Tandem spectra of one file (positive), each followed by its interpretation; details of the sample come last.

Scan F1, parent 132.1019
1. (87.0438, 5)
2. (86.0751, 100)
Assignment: Tentative composition C6H14NO2+. Some main peaks are unassigned, so the spectrum may be mixed. Retention time: 776 s. Energy setting: 35.

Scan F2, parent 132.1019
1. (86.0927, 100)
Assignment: Tentative composition C6H14NO2+. A better scan would help confirm this. Retention time: 762 s. Energy setting: 35.

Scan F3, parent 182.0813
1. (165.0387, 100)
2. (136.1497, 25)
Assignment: The ion is C9H12NO3+. A better scan would help confirm this. Some main peaks are unassigned, so the spectrum may be mixed. Retention time: 759 s. Energy setting: 35.

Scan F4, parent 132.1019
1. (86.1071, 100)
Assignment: The ion is C6H14NO2+. A better scan would help confirm this. Some main peaks are unassigned, so the spectrum may be mixed. Retention time: 778 s. Energy setting: 35.

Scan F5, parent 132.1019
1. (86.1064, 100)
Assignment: The ion is C6H14NO2+. A better scan would help confirm this. Some main peaks are unassigned, so the spectrum may be mixed. Retention time: 783 s. Energy setting: 35.

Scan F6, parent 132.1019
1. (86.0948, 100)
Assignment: The ion is C6H14NO2+. A better scan would help confirm this. Retention time: 759 s. Energy setting: 35.

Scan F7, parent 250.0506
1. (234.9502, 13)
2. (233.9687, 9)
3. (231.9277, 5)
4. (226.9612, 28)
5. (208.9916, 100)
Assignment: Likely inorganic or metal-containing ion. A better scan would help confirm this. Estimated probability 0.78. Retention time: 826 s. Energy setting: 35.

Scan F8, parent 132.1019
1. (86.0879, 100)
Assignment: Tentative composition C6H14NO2+. Some main peaks are unassigned, so the spectrum may be mixed. Retention time: 764 s. Energy setting: 35.

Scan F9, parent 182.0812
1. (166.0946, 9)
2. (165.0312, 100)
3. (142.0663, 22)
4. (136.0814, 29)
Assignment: The ion is C9H12NO3+. A better scan would help confirm this. Some main peaks are unassigned, so the spectrum may be mixed. Retention time: 764 s. Energy setting: 35.

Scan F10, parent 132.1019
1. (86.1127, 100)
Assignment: Tentative composition C6H14NO2+. A better scan would help confirm this. Some main peaks are unassigned, so the spectrum may be mixed. Retention time: 754 s. Energy setting: 35.

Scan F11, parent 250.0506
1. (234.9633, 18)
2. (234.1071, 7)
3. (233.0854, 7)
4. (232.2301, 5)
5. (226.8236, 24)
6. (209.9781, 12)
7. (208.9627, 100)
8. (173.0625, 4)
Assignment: Likely inorganic or metal-containing ion. A better scan would help confirm this. Estimated probability 0.78. Retention time: 798 s. Energy setting: 35.

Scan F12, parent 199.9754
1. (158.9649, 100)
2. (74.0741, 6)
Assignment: Likely inorganic or metal-containing ion. A better scan would help confirm this. Estimated probability 0.78. Retention time: 834 s. Energy setting: 35.

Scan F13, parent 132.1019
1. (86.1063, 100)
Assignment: The ion is C6H14NO2+. A better scan would help confirm this. Some main peaks are unassigned, so the spectrum may be mixed. Retention time: 781 s. Energy setting: 35.

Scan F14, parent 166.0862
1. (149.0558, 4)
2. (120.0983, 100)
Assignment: Tentative composition C9H12NO2+. A better scan would help confirm this. Some main peaks are unassigned, so the spectrum may be mixed. Retention time: 907 s. Energy setting: 35.

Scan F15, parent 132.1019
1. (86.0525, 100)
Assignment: Tentative composition C6H14NO2+. Some main peaks are unassigned, so the spectrum may be mixed. Retention time: 786 s. Energy setting: 35.

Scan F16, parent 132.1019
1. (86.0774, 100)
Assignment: Tentative composition C6H14NO2+. A better scan would help confirm this. Some main peaks are unassigned, so the spectrum may be mixed. Retention time: 757 s. Energy setting: 35.

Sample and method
Listed for the study as a whole: Physcomitrium patens, blank sample
Instrument: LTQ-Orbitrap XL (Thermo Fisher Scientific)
Sample: tissue: gametophore; organism: Physcomitrium patens; treatment: 34S treatment
Title: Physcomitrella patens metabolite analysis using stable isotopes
